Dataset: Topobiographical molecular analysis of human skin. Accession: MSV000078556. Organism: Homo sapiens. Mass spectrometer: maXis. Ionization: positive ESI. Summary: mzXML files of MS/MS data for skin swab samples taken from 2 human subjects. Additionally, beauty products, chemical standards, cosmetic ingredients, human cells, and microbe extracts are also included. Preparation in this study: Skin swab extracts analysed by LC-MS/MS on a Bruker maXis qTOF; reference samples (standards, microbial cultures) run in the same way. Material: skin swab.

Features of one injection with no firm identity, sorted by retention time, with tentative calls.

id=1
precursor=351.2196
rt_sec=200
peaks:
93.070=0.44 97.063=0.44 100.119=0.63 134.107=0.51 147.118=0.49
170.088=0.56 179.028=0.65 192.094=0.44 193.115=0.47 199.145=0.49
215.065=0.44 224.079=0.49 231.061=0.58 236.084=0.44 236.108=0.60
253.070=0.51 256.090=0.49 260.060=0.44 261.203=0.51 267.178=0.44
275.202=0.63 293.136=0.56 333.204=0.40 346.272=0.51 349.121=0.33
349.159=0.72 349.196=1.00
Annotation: Best ion formula, uncertain: C20H31O5+. A better scan would help confirm this.

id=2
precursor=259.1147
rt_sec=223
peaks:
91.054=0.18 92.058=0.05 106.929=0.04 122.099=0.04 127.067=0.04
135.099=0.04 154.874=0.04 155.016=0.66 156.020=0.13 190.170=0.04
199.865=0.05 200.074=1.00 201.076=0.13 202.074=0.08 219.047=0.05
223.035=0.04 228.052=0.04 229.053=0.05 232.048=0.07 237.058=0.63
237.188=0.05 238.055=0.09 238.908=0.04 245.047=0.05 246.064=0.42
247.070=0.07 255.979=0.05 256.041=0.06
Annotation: Best ion formula, uncertain: C12H19O6+. Another ion of the same compound would help confirm this. Much of the strong signal is not assigned to this ion.

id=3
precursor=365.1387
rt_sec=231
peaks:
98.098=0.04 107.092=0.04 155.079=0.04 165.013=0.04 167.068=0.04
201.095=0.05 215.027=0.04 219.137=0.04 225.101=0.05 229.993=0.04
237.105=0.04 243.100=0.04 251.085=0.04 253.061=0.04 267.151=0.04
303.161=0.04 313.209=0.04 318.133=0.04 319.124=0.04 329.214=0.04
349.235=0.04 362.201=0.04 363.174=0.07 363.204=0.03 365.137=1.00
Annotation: The ion is C20H22NaO5+. Another ion of the same compound would help confirm this.
